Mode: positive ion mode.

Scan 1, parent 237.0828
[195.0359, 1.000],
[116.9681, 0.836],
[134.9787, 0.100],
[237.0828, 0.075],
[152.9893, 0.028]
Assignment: Probably not a sample metabolite as such: calcium adduct ion, CaC8H21O3S+. Estimated probability 0.93. RT = 2665 s

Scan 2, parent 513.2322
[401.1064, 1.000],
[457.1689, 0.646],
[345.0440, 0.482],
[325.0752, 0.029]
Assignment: Ranked ion formulas (unconfirmed): C25H37O11+ (87% of fragment height); C38H29N2+ (83% of fragment height). Top candidate: [M+H]+ of C25H36O11. If C25H37O11+: fragments: 457.1689 C21H29O11+, 401.1064 C17H21O11+, 345.0440 C13H13O11+. Neutral losses: C4H8 to 457.1689. RT = 2701 s

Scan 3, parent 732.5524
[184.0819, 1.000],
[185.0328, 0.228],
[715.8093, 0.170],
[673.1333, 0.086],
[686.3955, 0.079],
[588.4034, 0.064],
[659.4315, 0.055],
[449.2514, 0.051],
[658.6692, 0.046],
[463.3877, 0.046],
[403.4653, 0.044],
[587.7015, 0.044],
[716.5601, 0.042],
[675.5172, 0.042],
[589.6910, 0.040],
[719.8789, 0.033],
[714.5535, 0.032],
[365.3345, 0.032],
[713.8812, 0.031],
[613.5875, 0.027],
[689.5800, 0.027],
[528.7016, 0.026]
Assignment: Tentative composition C40H79NO8P+. RT = 2754 s

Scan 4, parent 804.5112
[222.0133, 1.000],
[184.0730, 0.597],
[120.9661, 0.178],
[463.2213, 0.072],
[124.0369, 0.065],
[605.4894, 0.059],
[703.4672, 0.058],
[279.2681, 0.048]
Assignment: Tentative composition C43H76NNaO9P+. RT = 2761 s.
Annotated peaks: 124.0369 C4H7NNaO2+; 222.0133 C4H10NNaO6P+; 279.2681 C19H35O+; 463.2213 C23H37NaO6P+

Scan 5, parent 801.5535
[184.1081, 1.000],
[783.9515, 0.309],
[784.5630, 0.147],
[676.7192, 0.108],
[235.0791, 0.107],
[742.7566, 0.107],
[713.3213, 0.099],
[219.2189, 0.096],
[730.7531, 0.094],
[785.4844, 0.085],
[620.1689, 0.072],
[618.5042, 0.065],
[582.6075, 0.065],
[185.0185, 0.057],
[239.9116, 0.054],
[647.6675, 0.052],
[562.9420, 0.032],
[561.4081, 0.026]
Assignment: Tentative composition C48H73N4O6+. This ion alone may not settle the call. Estimated probability 0.57. RT = 2771 s.
Annotated peaks: 184.1081 C8H14N3O2+; 185.0185 C6H5N2O5+; 618.5042 C45H64N+

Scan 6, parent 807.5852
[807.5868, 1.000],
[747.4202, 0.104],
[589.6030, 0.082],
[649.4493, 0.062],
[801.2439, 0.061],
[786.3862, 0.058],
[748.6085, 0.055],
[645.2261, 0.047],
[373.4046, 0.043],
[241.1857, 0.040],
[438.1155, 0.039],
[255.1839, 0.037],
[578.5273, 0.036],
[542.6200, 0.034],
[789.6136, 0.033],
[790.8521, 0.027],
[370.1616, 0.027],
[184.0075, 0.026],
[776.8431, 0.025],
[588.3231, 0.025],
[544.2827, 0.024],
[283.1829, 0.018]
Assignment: Tentative composition C42H84N2O10P+. This scan alone may not settle the call. RT = 2790 s

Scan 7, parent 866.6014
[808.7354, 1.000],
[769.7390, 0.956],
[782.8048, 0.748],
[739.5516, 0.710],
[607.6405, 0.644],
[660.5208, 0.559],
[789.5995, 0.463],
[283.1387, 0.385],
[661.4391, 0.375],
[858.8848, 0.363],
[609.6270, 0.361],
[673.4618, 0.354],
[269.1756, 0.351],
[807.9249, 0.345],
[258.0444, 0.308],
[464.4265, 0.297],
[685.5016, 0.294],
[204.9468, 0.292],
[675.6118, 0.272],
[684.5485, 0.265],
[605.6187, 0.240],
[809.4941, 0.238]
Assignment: Tentative composition C47H85N3O9P+. This ion alone may not settle the call. RT = 2796 s

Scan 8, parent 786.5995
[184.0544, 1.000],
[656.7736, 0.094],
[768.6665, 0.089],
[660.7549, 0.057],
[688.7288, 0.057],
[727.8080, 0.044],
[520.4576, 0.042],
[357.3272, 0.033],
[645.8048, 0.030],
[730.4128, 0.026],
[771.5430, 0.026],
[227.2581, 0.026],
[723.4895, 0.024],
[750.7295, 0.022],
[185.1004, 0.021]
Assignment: Tentative composition C44H85NO8P+. Much of the strong signal is not assigned to this ion. RT = 2829 s

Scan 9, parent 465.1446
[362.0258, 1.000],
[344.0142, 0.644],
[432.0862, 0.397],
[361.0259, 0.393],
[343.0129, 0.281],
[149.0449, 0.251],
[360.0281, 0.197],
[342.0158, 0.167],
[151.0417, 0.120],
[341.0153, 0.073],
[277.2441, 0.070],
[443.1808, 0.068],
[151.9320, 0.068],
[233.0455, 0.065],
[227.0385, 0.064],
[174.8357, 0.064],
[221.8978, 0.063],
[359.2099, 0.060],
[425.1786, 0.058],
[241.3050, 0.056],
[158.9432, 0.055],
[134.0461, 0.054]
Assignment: Fragments with one fitting formula: 134.0461 C5H4N5+. RT = 2865 s

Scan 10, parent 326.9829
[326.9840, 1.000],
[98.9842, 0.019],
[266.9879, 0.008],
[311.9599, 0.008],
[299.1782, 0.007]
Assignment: Likely inorganic or metal-containing ion. Estimated probability 0.65. RT = 2880 s

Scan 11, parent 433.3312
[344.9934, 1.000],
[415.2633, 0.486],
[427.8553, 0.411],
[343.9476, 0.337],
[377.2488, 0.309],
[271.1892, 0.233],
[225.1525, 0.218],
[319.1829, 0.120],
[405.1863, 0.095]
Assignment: Tentative composition C27H45O4+. RT = 2943 s

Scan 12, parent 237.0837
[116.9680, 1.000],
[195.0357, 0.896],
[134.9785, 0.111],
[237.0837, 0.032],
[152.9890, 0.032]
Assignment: Probably not a sample metabolite as such: calcium adduct ion, CaC8H21O3S+. Estimated probability 0.93. RT = 2954 s

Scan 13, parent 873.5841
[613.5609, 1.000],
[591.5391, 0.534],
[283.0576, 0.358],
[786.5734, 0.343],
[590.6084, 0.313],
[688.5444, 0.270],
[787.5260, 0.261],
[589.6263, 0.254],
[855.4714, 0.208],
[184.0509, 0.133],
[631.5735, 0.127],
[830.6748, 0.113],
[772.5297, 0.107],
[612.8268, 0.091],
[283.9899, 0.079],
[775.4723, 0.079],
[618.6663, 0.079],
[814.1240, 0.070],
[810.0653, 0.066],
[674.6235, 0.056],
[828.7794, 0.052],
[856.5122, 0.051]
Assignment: Tentative composition C47H86O12P+. RT = 2967 s

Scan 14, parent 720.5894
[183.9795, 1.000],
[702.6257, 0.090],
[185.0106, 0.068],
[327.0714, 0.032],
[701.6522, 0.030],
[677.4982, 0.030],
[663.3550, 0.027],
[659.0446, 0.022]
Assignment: Tentative composition C40H83NO7P+. RT = 2968 s

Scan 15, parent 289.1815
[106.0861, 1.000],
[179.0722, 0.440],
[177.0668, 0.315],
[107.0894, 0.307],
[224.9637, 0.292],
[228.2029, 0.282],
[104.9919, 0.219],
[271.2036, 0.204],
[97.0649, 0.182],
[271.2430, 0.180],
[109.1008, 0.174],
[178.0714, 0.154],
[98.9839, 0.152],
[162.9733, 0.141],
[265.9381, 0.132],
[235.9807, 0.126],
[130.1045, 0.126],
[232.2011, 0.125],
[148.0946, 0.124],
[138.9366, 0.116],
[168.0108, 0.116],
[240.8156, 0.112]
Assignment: Fragments with one fitting formula: 109.1008 C8H13+, 97.0649 C6H9O+. RT = 3071 s

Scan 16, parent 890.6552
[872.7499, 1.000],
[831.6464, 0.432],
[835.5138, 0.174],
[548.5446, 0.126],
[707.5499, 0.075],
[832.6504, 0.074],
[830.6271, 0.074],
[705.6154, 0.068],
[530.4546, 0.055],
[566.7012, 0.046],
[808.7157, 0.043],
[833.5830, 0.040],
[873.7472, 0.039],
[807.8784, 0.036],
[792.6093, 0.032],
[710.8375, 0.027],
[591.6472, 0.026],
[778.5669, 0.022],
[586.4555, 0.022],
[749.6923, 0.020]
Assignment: Tentative composition C48H92NO13+. Much of the strong signal is not assigned to this ion. RT = 3157 s

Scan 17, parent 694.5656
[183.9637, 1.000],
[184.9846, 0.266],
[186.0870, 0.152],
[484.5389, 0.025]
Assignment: Likely inorganic or metal-containing ion. Estimated probability 0.65. RT = 3164 s

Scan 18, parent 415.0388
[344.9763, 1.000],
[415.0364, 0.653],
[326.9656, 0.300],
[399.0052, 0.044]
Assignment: Likely inorganic or metal-containing ion. Estimated probability 0.80. RT = 3226 s

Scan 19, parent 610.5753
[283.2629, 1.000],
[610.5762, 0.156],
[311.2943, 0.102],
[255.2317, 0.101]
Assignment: Tentative composition C38H76NO4+. Estimated probability 0.82. RT = 3324 s.
Annotated peaks: 255.2317 C16H31O2+; 283.2629 C18H35O2+; 311.2943 C20H39O2+; 610.5762 C38H76NO4+ (precursor)
Structure candidates for C38H76NO4 [M]+, most likely first: 0.36 bis(2-hexadecanoyloxyethyl)-dimethylazanium, CCCCCCCCCCCCCCCC(=O)OCC[N+](C)(C)CCOC(=O)CCCCCCCCCCCCCCC; 0.64 not listed

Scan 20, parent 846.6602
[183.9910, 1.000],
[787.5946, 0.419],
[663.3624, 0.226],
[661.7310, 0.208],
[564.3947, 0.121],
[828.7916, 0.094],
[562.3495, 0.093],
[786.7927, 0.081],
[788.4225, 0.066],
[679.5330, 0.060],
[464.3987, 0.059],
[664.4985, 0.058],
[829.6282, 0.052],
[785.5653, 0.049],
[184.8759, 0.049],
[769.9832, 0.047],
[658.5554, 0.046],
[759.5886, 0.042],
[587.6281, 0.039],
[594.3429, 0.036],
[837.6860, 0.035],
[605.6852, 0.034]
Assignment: Tentative composition C54H88NO6+. Much of the strong signal is not assigned to this ion. RT = 3339 s

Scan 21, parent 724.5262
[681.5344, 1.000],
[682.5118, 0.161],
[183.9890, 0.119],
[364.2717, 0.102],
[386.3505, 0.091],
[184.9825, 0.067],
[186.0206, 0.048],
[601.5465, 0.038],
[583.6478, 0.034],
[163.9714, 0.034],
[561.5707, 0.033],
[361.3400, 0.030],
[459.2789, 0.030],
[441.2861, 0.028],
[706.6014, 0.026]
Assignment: Composition C39H76NNaO7P+; not identified further. This scan alone may not settle the call. Much of the strong signal is not assigned to this ion. RT = 3393 s

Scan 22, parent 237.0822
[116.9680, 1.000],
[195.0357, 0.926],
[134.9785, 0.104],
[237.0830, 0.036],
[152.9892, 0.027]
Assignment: Probably not a sample metabolite as such: calcium adduct ion, CaC8H21O3S+. Estimated probability 0.93. RT = 3400 s

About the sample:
Species: Homo sapiens
Instrument: LTQ Orbitrap Velos
Study design: Human Calu-3 lung cells were infected with pandemic H1N1 influenza virus (Cal04) or mock-infected, and lipids were profiled over a time course. Five biological replicates per condition and time point were collected.
Sample: treatment: mock infection; extract: MPLEx chloroform/methanol, organic phase (lipids); method: lipidomics LC-MS/MS, positive mode, C18 column, LTQ Orbitrap Velos; strain: Calu-3; material: cultured lung cells, lipid extract; time: 0 h
Project: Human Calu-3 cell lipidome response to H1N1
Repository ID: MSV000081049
